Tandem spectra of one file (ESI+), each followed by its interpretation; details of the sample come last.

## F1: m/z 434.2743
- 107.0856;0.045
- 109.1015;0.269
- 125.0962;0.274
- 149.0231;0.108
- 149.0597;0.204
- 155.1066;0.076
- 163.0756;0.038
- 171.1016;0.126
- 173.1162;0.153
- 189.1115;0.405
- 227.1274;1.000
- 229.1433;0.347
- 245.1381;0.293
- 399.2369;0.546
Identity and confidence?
Small ions: 125.0962 C8H13O+, 109.1015 C8H13+. RT 4.3 min.

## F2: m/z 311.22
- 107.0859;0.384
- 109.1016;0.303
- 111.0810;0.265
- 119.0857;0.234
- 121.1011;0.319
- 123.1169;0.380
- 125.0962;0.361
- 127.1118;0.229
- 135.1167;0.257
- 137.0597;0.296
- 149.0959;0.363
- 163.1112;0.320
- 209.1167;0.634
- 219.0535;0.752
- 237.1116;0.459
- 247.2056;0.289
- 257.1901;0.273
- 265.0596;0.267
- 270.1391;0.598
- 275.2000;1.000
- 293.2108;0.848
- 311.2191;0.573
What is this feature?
Small ions: 135.1167 C10H15+, 127.1118 C8H15O+, 125.0962 C8H13O+, 123.1169 C9H15+, 121.1011 C9H13+, 119.0857 C9H11+, 111.0810 C7H11O+, 109.1016 C8H13+, 107.0859 C8H11+. RT 4.3 min.

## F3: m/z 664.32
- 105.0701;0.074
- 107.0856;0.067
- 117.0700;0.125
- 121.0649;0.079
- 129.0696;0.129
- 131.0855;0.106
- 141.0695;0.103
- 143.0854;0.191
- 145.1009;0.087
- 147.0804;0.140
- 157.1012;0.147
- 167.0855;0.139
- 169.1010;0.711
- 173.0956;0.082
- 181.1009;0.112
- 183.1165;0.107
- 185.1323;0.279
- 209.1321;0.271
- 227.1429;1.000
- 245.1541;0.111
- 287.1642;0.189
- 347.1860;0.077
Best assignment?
Small ions: 169.1010 C13H13+, 157.1012 C12H13+, 145.1009 C11H13+, 143.0854 C11H11+, 141.0695 C11H9+, 131.0855 C10H11+, 129.0696 C10H9+, 121.0649 C8H9O+, 117.0700 C9H9+, 107.0856 C8H11+, 105.0701 C8H9+. RT 4.3 min.

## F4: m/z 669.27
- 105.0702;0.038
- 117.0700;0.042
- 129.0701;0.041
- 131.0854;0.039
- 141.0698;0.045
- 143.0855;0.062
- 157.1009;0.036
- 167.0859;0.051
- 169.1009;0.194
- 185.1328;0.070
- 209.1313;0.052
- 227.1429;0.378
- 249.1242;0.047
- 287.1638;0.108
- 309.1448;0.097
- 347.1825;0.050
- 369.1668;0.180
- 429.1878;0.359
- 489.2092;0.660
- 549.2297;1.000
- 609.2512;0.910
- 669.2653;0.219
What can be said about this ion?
Small ions: 169.1009 C13H13+, 143.0855 C11H11+. RT 4.3 min.

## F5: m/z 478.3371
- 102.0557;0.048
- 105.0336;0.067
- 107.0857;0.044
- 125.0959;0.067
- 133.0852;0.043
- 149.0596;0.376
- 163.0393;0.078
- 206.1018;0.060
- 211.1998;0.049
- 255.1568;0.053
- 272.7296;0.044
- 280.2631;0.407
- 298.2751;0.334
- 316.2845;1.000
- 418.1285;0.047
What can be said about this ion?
Not annotated. RT 4.3 min.

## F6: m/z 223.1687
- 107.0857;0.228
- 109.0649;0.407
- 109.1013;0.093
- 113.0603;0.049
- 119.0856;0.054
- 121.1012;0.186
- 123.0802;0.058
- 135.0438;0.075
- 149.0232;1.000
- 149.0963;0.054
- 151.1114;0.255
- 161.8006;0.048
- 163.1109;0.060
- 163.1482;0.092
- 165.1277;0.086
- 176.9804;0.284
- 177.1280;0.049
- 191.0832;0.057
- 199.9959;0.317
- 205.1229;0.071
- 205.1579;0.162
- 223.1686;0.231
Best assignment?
Small ions: 165.1277 C11H17O+, 163.1482 C12H19+, 149.0963 C10H13O+, 121.1012 C9H13+, 119.0856 C9H11+, 109.1013 C8H13+, 109.0649 C7H9O+, 107.0857 C8H11+. RT 4.3 min.

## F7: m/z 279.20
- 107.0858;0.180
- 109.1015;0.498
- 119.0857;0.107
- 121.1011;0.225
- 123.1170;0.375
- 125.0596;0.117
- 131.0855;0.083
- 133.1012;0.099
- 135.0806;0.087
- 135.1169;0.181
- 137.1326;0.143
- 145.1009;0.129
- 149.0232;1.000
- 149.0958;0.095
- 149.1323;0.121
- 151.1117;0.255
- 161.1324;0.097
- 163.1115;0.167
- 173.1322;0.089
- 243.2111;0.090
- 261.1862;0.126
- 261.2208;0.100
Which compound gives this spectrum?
No confident match or formula. RT 4.3 min.

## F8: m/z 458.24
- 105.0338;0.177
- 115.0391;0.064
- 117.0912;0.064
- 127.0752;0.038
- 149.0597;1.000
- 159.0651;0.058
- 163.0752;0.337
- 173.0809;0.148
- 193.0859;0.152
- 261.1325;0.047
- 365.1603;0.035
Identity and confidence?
Small ions: 117.0912 C6H13O2+, 115.0391 C5H7O3+. RT 4.3 min.

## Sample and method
Organisms in the study include: Homo sapiens, Felis catus
MS platform: qExactive
This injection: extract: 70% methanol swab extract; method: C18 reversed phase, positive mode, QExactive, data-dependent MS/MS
Project: Fermentation Festival Samples GNPS
Keywords: Fermentation
